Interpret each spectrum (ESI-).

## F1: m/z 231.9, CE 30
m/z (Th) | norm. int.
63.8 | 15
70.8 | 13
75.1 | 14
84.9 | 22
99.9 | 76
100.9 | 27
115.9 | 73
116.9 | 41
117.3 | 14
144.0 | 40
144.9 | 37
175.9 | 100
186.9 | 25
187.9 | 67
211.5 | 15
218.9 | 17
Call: Likely inorganic or metal-containing ion. A better scan would help confirm this. Eluted at 470 s.

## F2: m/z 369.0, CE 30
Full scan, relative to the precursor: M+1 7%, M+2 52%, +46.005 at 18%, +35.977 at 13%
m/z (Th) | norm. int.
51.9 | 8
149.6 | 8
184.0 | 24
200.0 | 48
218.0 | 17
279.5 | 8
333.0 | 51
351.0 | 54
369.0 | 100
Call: Likely inorganic or metal-containing ion. A better scan would help confirm this. Eluted at 471 s.

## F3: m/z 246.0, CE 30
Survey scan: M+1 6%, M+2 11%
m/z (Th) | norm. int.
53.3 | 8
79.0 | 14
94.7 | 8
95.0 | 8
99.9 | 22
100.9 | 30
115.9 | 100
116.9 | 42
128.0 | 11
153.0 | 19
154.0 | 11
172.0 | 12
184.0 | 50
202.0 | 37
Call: Likely inorganic or metal-containing ion. A better scan would help confirm this. Eluted at 473 s.

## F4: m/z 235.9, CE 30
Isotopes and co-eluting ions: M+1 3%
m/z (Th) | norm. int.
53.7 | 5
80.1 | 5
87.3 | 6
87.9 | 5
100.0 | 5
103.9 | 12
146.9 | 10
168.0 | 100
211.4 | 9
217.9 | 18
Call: Likely inorganic or metal-containing ion. A better scan would help confirm this. Eluted at 473 s.

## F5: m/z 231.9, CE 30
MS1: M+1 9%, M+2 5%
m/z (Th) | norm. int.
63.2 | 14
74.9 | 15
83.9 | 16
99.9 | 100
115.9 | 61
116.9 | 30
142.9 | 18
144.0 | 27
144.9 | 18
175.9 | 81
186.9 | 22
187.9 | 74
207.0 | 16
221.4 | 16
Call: Likely inorganic or metal-containing ion. A better scan would help confirm this. Eluted at 497 s.

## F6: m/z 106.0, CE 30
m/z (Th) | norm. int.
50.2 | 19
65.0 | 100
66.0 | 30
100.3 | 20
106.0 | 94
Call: Likely formula C5H5N3 ([M-H]-, ion C5H4N3-). A better scan would help confirm this. Eluted at 498 s.
Structure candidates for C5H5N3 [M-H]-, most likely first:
2-(1-aminoethylidene)propanedinitrile, CC(N)=C(C#N)C#N, p=11%
5-methyl-1H-imidazole-4-carbonitrile, Cc1[nH]cnc1C#N, p=3%
other, p=86%

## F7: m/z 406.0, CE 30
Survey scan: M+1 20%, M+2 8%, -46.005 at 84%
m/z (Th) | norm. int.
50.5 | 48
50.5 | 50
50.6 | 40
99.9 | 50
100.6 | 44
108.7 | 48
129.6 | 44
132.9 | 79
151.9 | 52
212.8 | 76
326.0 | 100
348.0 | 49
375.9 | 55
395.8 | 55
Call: Likely inorganic or metal-containing ion. A better scan would help confirm this. Eluted at 499 s.

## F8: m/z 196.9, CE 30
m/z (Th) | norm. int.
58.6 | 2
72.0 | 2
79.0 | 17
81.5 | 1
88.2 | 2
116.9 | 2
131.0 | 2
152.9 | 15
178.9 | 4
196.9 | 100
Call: Likely inorganic or metal-containing ion. A better scan would help confirm this. Eluted at 520 s.

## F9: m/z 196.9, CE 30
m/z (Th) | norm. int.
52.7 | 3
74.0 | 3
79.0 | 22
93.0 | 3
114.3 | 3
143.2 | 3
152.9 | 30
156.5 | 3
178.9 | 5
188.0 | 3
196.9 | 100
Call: Likely inorganic or metal-containing ion. A better scan would help confirm this. Eluted at 555 s.

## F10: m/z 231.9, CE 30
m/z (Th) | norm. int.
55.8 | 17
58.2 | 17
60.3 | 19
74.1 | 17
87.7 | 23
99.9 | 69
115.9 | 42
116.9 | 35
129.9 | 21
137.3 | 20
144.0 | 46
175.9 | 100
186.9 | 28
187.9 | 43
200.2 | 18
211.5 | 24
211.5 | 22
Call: Likely inorganic or metal-containing ion. A better scan would help confirm this. Eluted at 563 s.

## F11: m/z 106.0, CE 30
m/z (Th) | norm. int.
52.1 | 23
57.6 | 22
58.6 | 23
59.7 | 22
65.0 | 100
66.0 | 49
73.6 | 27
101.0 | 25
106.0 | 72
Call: Best ion formula, uncertain: C5H4N3-. A better scan would help confirm this. Eluted at 596 s.

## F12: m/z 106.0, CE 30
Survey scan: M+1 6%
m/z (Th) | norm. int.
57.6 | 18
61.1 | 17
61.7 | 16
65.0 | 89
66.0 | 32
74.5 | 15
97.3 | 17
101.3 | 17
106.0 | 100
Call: Best ion formula, uncertain: C5H4N3-. A better scan would help confirm this. Eluted at 684 s.

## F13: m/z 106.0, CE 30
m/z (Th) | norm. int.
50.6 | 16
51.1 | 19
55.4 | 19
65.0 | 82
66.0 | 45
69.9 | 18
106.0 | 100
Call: The ion is C5H4N3-. A better scan would help confirm this. Eluted at 723 s.

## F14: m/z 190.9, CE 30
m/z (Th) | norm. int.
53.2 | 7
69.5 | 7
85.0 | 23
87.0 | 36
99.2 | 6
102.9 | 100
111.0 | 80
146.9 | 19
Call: Likely inorganic or metal-containing ion. A better scan would help confirm this. The spectrum may be mixed. Eluted at 773 s.

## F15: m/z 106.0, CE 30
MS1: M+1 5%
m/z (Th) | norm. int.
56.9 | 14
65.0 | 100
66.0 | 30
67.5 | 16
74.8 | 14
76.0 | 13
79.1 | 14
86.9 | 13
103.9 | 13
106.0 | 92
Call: Best ion formula, uncertain: C5H4N3-. A better scan would help confirm this. Eluted at 787 s.

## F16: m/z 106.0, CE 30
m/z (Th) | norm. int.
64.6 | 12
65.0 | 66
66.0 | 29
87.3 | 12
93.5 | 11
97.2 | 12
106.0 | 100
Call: The ion is C5H4N3-. A better scan would help confirm this. Eluted at 815 s.

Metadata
Acquired on: Thermo Q Exactive HF hybrid Orbitrap
Run type: pooled QC
Sample: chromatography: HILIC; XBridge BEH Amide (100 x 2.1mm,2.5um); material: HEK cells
Dataset: Photoaffinity ligand of Cystic Fibrosis corrector VX-445 identifies SCCPDH as an off-target
